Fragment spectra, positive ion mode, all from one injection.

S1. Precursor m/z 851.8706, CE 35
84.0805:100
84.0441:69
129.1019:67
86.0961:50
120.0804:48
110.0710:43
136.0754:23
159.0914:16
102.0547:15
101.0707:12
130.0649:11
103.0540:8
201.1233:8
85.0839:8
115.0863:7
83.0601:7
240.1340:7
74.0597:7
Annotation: Low-mass fragments fit 159.0914 C10H11N2+, 136.0754 C8H10NO+, 130.0649 C9H8N+, 129.1019 C6H13N2O+, 120.0804 C8H10N+, 115.0863 C5H11N2O+, 110.0710 C5H8N3+, 103.0540 C8H7+, 102.0547 C4H8NO2+, 101.0707 C4H9N2O+, 86.0961 C5H12N+, 84.0805 C5H10N+, 84.0441 C4H6NO+, 83.0601 C4H7N2+, 74.0597 C3H8NO+. Possible markers: 159.0914 (tryptophan immonium), 136.0754 (tyrosine immonium), 120.0804 (phenylalanine immonium). It comes off at 472 s.

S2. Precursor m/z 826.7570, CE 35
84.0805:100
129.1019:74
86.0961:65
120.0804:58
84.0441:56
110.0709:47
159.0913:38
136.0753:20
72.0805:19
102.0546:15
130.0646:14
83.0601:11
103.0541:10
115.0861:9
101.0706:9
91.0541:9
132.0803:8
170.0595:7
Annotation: Low-mass fragments fit 159.0913 C10H11N2+, 136.0753 C8H10NO+, 132.0803 C9H10N+, 130.0646 C9H8N+, 129.1019 C6H13N2O+, 120.0804 C8H10N+, 115.0861 C5H11N2O+, 110.0709 C5H8N3+, 103.0541 C8H7+, 102.0546 C4H8NO2+, 101.0706 C4H9N2O+, 91.0541 C7H7+, 86.0961 C5H12N+, 84.0805 C5H10N+, 84.0441 C4H6NO+, 83.0601 C4H7N2+, 72.0805 C4H10N+. Possible markers: 159.0913 (tryptophan immonium), 136.0753 (tyrosine immonium), 120.0804 (phenylalanine immonium). It comes off at 472 s.

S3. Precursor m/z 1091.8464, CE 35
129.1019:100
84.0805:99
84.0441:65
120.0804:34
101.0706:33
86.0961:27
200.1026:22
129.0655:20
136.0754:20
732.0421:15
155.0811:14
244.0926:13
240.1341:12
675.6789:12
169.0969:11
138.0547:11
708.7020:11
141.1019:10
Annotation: Low-mass fragments fit 169.0969 C8H13N2O2+, 155.0811 C7H11N2O2+, 141.1019 C7H13N2O+, 138.0547 C7H8NO2+, 136.0754 C8H10NO+, 129.1019 C6H13N2O+, 129.0655 C5H9N2O2+, 120.0804 C8H10N+, 101.0706 C4H9N2O+, 86.0961 C5H12N+, 84.0805 C5H10N+, 84.0441 C4H6NO+. Possible markers: 136.0754 (tyrosine immonium), 120.0804 (phenylalanine immonium), 86.0961 (leucine or isoleucine immonium). The spectrum may be mixed. It comes off at 477 s.

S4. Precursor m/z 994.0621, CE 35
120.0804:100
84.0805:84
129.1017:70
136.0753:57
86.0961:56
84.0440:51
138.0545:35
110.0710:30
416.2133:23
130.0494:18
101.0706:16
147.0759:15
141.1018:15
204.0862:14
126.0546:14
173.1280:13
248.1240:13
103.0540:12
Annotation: Low-mass fragments fit 173.1280 C8H17N2O2+, 147.0759 C5H11N2O3+, 141.1018 C7H13N2O+, 138.0545 C7H8NO2+, 136.0753 C8H10NO+, 130.0494 C5H8NO3+, 129.1017 C6H13N2O+, 126.0546 C6H8NO2+, 120.0804 C8H10N+, 110.0710 C5H8N3+, 103.0540 C8H7+, 101.0706 C4H9N2O+, 86.0961 C5H12N+, 84.0805 C5H10N+, 84.0440 C4H6NO+. Possible markers: 136.0753 (tyrosine immonium), 120.0804 (phenylalanine immonium), 110.0710 (histidine immonium). It comes off at 477 s.

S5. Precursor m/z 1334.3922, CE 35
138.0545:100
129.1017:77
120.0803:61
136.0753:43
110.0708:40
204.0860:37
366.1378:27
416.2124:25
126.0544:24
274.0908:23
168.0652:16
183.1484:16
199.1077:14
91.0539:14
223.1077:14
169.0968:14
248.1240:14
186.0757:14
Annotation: Low-mass fragments fit 169.0968 C8H13N2O2+, 168.0652 C8H10NO3+, 138.0545 C7H8NO2+, 136.0753 C8H10NO+, 129.1017 C6H13N2O+, 126.0544 C6H8NO2+, 120.0803 C8H10N+, 110.0708 C5H8N3+, 91.0539 C7H7+. Possible markers: 136.0753 (tyrosine immonium), 120.0803 (phenylalanine immonium), 110.0708 (histidine immonium). It comes off at 478 s.

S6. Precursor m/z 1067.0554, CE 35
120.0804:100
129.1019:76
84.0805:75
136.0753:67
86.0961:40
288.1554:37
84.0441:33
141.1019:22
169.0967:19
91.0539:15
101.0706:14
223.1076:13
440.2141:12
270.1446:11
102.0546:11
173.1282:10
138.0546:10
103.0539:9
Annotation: Low-mass fragments fit 173.1282 C8H17N2O2+, 169.0967 C8H13N2O2+, 141.1019 C7H13N2O+, 138.0546 C7H8NO2+, 136.0753 C8H10NO+, 129.1019 C6H13N2O+, 120.0804 C8H10N+, 103.0539 C8H7+, 102.0546 C4H8NO2+, 101.0706 C4H9N2O+, 91.0539 C7H7+, 86.0961 C5H12N+, 84.0805 C5H10N+, 84.0441 C4H6NO+. Possible markers: 136.0753 (tyrosine immonium), 120.0804 (phenylalanine immonium), 86.0961 (leucine or isoleucine immonium). The spectrum may be mixed. It comes off at 478 s.

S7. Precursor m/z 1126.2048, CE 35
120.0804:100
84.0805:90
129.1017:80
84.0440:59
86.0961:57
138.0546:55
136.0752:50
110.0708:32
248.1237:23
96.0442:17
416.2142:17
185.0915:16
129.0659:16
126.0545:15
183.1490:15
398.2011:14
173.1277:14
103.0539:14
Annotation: Low-mass fragments fit 173.1277 C8H17N2O2+, 138.0546 C7H8NO2+, 136.0752 C8H10NO+, 129.1017 C6H13N2O+, 129.0659 C5H9N2O2+, 126.0545 C6H8NO2+, 120.0804 C8H10N+, 110.0708 C5H8N3+, 103.0539 C8H7+, 96.0442 C5H6NO+, 86.0961 C5H12N+, 84.0805 C5H10N+, 84.0440 C4H6NO+. Possible markers: 136.0752 (tyrosine immonium), 120.0804 (phenylalanine immonium), 110.0708 (histidine immonium). It comes off at 480 s.

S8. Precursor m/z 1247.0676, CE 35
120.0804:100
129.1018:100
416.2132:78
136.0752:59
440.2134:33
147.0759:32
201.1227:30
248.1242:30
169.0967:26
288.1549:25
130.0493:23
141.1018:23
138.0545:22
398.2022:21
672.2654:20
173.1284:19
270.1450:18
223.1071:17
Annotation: Low-mass fragments fit 173.1284 C8H17N2O2+, 169.0967 C8H13N2O2+, 147.0759 C5H11N2O3+, 141.1018 C7H13N2O+, 138.0545 C7H8NO2+, 136.0752 C8H10NO+, 130.0493 C5H8NO3+, 129.1018 C6H13N2O+, 120.0804 C8H10N+. Possible markers: 136.0752 (tyrosine immonium), 120.0804 (phenylalanine immonium). The spectrum may be mixed. It comes off at 480 s.

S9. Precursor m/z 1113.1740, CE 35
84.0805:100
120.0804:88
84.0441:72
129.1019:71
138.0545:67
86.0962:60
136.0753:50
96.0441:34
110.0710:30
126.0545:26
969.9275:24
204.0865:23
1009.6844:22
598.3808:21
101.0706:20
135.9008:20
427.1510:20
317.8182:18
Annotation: Low-mass fragments fit 138.0545 C7H8NO2+, 136.0753 C8H10NO+, 129.1019 C6H13N2O+, 126.0545 C6H8NO2+, 120.0804 C8H10N+, 110.0710 C5H8N3+, 101.0706 C4H9N2O+, 96.0441 C5H6NO+, 86.0962 C5H12N+, 84.0805 C5H10N+, 84.0441 C4H6NO+. Possible markers: 136.0753 (tyrosine immonium), 120.0804 (phenylalanine immonium), 110.0710 (histidine immonium). It comes off at 481 s.

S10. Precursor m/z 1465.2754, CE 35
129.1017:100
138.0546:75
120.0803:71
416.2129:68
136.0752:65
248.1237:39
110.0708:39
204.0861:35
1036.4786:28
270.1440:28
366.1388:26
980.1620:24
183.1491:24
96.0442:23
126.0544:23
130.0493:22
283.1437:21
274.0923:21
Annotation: Low-mass fragments fit 138.0546 C7H8NO2+, 136.0752 C8H10NO+, 130.0493 C5H8NO3+, 129.1017 C6H13N2O+, 126.0544 C6H8NO2+, 120.0803 C8H10N+, 110.0708 C5H8N3+, 96.0442 C5H6NO+. Possible markers: 136.0752 (tyrosine immonium), 120.0803 (phenylalanine immonium), 110.0708 (histidine immonium). It comes off at 481 s.

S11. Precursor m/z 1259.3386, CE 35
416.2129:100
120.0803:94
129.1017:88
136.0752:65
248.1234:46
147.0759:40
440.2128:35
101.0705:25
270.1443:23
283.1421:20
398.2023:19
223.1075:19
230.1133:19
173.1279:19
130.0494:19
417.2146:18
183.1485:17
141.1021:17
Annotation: Low-mass fragments fit 173.1279 C8H17N2O2+, 147.0759 C5H11N2O3+, 141.1021 C7H13N2O+, 136.0752 C8H10NO+, 130.0494 C5H8NO3+, 129.1017 C6H13N2O+, 120.0803 C8H10N+, 101.0705 C4H9N2O+. Possible markers: 136.0752 (tyrosine immonium), 120.0803 (phenylalanine immonium). It comes off at 481 s.

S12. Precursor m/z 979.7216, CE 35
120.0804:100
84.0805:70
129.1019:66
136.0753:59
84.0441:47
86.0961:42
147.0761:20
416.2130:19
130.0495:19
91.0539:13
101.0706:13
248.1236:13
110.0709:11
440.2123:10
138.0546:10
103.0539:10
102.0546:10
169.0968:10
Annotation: Low-mass fragments fit 169.0968 C8H13N2O2+, 147.0761 C5H11N2O3+, 138.0546 C7H8NO2+, 136.0753 C8H10NO+, 130.0495 C5H8NO3+, 129.1019 C6H13N2O+, 120.0804 C8H10N+, 110.0709 C5H8N3+, 103.0539 C8H7+, 102.0546 C4H8NO2+, 101.0706 C4H9N2O+, 91.0539 C7H7+, 86.0961 C5H12N+, 84.0805 C5H10N+, 84.0441 C4H6NO+. Possible markers: 136.0753 (tyrosine immonium), 120.0804 (phenylalanine immonium), 86.0961 (leucine or isoleucine immonium). It comes off at 481 s.

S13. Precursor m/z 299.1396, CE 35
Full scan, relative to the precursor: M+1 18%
299.1386:100 = C17H19N2O3+ (precursor)
239.1176:19 = C15H15N2O+ (loss of C2H4O2)
212.1303:19 = C14H16N2+•
225.1018:19 = C14H13N2O+ (loss of C3H6O2)
240.1255:15 = C15H16N2O+•
197.1069:15 = C13H13N2+ (loss of C4H6O3)
211.1225:15 = C14H15N2+ (loss of C3H4O3)
257.1284:11 = C15H17N2O2+ (loss of C2H2O)
120.0803:10 = C8H10N+ (loss of C9H9NO3)
271.1437:6 = C16H19N2O2+ (loss of CO)
94.0648:6 = C6H8N+
226.1103:5 = C14H14N2O+•
206.0804:5 = C11H12NO3+ (loss of C6H7N)
132.0809:5 = C9H10N+ (loss of C8H9NO3)
211.0859:4 = C13H11N2O+ (loss of C4H8O2)
253.1332:4 = C16H17N2O+ (loss of CH2O2)
111.0803:4 = C7H11O+ (loss of C10H8N2O2)
111.0439:3 = C6H7O2+ (loss of C11H12N2O)
Annotation: Ion C17H19N2O3+, likely [M+H]+ of C17H18N2O3; structure open. (p = 0.75). It comes off at 481 s.

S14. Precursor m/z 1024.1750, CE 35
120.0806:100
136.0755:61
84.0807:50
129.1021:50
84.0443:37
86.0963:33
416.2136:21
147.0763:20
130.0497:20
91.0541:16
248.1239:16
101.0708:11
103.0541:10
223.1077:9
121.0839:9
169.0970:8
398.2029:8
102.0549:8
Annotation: Low-mass fragments fit 169.0970 C8H13N2O2+, 147.0763 C5H11N2O3+, 136.0755 C8H10NO+, 130.0497 C5H8NO3+, 129.1021 C6H13N2O+, 120.0806 C8H10N+, 103.0541 C8H7+, 102.0549 C4H8NO2+, 101.0708 C4H9N2O+, 91.0541 C7H7+, 86.0963 C5H12N+, 84.0807 C5H10N+, 84.0443 C4H6NO+. Possible markers: 136.0755 (tyrosine immonium), 120.0806 (phenylalanine immonium), 91.0541 (benzyl or tropylium). It comes off at 483 s.

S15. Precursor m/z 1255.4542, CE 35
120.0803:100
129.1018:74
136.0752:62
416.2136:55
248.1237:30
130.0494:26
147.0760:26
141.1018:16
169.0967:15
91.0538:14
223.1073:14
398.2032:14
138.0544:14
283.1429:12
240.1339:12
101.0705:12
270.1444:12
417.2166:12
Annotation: Low-mass fragments fit 169.0967 C8H13N2O2+, 147.0760 C5H11N2O3+, 141.1018 C7H13N2O+, 138.0544 C7H8NO2+, 136.0752 C8H10NO+, 130.0494 C5H8NO3+, 129.1018 C6H13N2O+, 120.0803 C8H10N+, 101.0705 C4H9N2O+, 91.0538 C7H7+. Possible markers: 136.0752 (tyrosine immonium), 120.0803 (phenylalanine immonium). It comes off at 483 s.

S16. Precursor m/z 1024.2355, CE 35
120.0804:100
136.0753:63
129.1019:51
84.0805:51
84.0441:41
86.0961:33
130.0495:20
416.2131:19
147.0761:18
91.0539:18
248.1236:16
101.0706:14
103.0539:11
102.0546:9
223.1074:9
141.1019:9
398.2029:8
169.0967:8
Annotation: Low-mass fragments fit 169.0967 C8H13N2O2+, 147.0761 C5H11N2O3+, 141.1019 C7H13N2O+, 136.0753 C8H10NO+, 130.0495 C5H8NO3+, 129.1019 C6H13N2O+, 120.0804 C8H10N+, 103.0539 C8H7+, 102.0546 C4H8NO2+, 101.0706 C4H9N2O+, 91.0539 C7H7+, 86.0961 C5H12N+, 84.0805 C5H10N+, 84.0441 C4H6NO+. Possible markers: 136.0753 (tyrosine immonium), 120.0804 (phenylalanine immonium), 91.0539 (benzyl or tropylium). The spectrum may be mixed. It comes off at 483 s.

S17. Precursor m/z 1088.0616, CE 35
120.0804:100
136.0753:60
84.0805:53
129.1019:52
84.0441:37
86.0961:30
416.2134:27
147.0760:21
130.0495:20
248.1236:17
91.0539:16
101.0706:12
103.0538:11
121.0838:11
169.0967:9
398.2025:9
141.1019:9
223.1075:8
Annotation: Low-mass fragments fit 169.0967 C8H13N2O2+, 147.0760 C5H11N2O3+, 141.1019 C7H13N2O+, 136.0753 C8H10NO+, 130.0495 C5H8NO3+, 129.1019 C6H13N2O+, 120.0804 C8H10N+, 103.0538 C8H7+, 101.0706 C4H9N2O+, 91.0539 C7H7+, 86.0961 C5H12N+, 84.0805 C5H10N+, 84.0441 C4H6NO+. Possible markers: 136.0753 (tyrosine immonium), 120.0804 (phenylalanine immonium), 91.0539 (benzyl or tropylium). The spectrum may be mixed. It comes off at 484 s.

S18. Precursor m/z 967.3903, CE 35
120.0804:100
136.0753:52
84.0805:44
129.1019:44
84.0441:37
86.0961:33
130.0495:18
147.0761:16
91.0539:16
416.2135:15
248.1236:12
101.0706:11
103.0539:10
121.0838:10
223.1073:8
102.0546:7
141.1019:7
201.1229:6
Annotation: Low-mass fragments fit 147.0761 C5H11N2O3+, 141.1019 C7H13N2O+, 136.0753 C8H10NO+, 130.0495 C5H8NO3+, 129.1019 C6H13N2O+, 120.0804 C8H10N+, 103.0539 C8H7+, 102.0546 C4H8NO2+, 101.0706 C4H9N2O+, 91.0539 C7H7+, 86.0961 C5H12N+, 84.0805 C5H10N+, 84.0441 C4H6NO+. Possible markers: 136.0753 (tyrosine immonium), 120.0804 (phenylalanine immonium), 91.0539 (benzyl or tropylium). The spectrum may be mixed. It comes off at 484 s.

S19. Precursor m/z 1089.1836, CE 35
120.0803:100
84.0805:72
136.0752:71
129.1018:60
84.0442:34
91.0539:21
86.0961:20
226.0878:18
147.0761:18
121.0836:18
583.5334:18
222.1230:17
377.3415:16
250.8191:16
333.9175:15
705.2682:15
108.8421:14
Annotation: Low-mass fragments fit 147.0761 C5H11N2O3+, 136.0752 C8H10NO+, 129.1018 C6H13N2O+, 120.0803 C8H10N+, 91.0539 C7H7+, 86.0961 C5H12N+, 84.0805 C5H10N+, 84.0442 C4H6NO+. Possible markers: 136.0752 (tyrosine immonium), 120.0803 (phenylalanine immonium), 91.0539 (benzyl or tropylium). The spectrum may be mixed. It comes off at 486 s.

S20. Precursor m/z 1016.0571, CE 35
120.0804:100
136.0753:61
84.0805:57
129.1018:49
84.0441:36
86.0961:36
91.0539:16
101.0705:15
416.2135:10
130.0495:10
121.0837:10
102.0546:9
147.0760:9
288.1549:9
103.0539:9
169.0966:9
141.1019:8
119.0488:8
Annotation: Low-mass fragments fit 169.0966 C8H13N2O2+, 147.0760 C5H11N2O3+, 141.1019 C7H13N2O+, 136.0753 C8H10NO+, 130.0495 C5H8NO3+, 129.1018 C6H13N2O+, 120.0804 C8H10N+, 103.0539 C8H7+, 102.0546 C4H8NO2+, 101.0705 C4H9N2O+, 91.0539 C7H7+, 86.0961 C5H12N+, 84.0805 C5H10N+, 84.0441 C4H6NO+. Possible markers: 136.0753 (tyrosine immonium), 120.0804 (phenylalanine immonium), 91.0539 (benzyl or tropylium). The spectrum may be mixed. It comes off at 486 s.

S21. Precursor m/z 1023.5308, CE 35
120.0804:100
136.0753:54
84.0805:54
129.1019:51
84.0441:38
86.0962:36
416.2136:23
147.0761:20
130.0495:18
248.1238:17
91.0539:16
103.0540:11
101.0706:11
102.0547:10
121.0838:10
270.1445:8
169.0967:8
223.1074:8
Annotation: Low-mass fragments fit 169.0967 C8H13N2O2+, 147.0761 C5H11N2O3+, 136.0753 C8H10NO+, 130.0495 C5H8NO3+, 129.1019 C6H13N2O+, 120.0804 C8H10N+, 103.0540 C8H7+, 102.0547 C4H8NO2+, 101.0706 C4H9N2O+, 91.0539 C7H7+, 86.0962 C5H12N+, 84.0805 C5H10N+, 84.0441 C4H6NO+. Possible markers: 136.0753 (tyrosine immonium), 120.0804 (phenylalanine immonium), 91.0539 (benzyl or tropylium). The spectrum may be mixed. It comes off at 492 s.

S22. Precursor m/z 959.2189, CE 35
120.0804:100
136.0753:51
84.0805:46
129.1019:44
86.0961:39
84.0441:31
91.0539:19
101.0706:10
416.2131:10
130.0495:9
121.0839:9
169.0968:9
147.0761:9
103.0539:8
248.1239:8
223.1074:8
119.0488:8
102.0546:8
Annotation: Low-mass fragments fit 169.0968 C8H13N2O2+, 147.0761 C5H11N2O3+, 136.0753 C8H10NO+, 130.0495 C5H8NO3+, 129.1019 C6H13N2O+, 120.0804 C8H10N+, 103.0539 C8H7+, 102.0546 C4H8NO2+, 101.0706 C4H9N2O+, 91.0539 C7H7+, 86.0961 C5H12N+, 84.0805 C5H10N+, 84.0441 C4H6NO+. Possible markers: 136.0753 (tyrosine immonium), 120.0804 (phenylalanine immonium), 91.0539 (benzyl or tropylium). It comes off at 494 s.

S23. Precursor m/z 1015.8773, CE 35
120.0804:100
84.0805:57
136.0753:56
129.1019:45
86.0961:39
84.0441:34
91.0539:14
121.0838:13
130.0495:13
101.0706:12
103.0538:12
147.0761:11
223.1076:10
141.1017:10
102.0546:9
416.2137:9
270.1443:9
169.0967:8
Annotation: Low-mass fragments fit 169.0967 C8H13N2O2+, 147.0761 C5H11N2O3+, 141.1017 C7H13N2O+, 136.0753 C8H10NO+, 130.0495 C5H8NO3+, 129.1019 C6H13N2O+, 120.0804 C8H10N+, 103.0538 C8H7+, 102.0546 C4H8NO2+, 101.0706 C4H9N2O+, 91.0539 C7H7+, 86.0961 C5H12N+, 84.0805 C5H10N+, 84.0441 C4H6NO+. Possible markers: 136.0753 (tyrosine immonium), 120.0804 (phenylalanine immonium), 86.0961 (leucine or isoleucine immonium). The spectrum may be mixed. It comes off at 495 s.

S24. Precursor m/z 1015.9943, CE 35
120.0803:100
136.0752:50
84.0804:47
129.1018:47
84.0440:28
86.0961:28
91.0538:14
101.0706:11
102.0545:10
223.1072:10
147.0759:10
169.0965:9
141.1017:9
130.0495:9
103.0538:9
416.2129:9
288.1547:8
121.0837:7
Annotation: Low-mass fragments fit 169.0965 C8H13N2O2+, 147.0759 C5H11N2O3+, 141.1017 C7H13N2O+, 136.0752 C8H10NO+, 130.0495 C5H8NO3+, 129.1018 C6H13N2O+, 120.0803 C8H10N+, 103.0538 C8H7+, 102.0545 C4H8NO2+, 101.0706 C4H9N2O+, 91.0538 C7H7+, 86.0961 C5H12N+, 84.0804 C5H10N+, 84.0440 C4H6NO+. Possible markers: 136.0752 (tyrosine immonium), 120.0803 (phenylalanine immonium), 86.0961 (leucine or isoleucine immonium). It comes off at 496 s.

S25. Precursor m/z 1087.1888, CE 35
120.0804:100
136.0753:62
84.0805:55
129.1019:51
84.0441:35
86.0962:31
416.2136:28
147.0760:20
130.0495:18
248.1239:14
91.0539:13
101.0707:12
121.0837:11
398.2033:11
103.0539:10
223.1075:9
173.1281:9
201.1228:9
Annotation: Low-mass fragments fit 173.1281 C8H17N2O2+, 147.0760 C5H11N2O3+, 136.0753 C8H10NO+, 130.0495 C5H8NO3+, 129.1019 C6H13N2O+, 120.0804 C8H10N+, 103.0539 C8H7+, 101.0707 C4H9N2O+, 91.0539 C7H7+, 86.0962 C5H12N+, 84.0805 C5H10N+, 84.0441 C4H6NO+. Possible markers: 136.0753 (tyrosine immonium), 120.0804 (phenylalanine immonium), 86.0962 (leucine or isoleucine immonium). The spectrum may be mixed. It comes off at 497 s.

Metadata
Source: Homo sapiens
MS platform: Thermo Orbitrap Fusion Lumos Tribrid
This injection: time: day 28 after CAR T infusion; clinical group: leukemia, short-term responder to CD19 CAR T therapy; material: bone marrow serum; treatment: CD19 CAR T cell therapy; method: reversed-phase positive; outcome: Short term responders
Study: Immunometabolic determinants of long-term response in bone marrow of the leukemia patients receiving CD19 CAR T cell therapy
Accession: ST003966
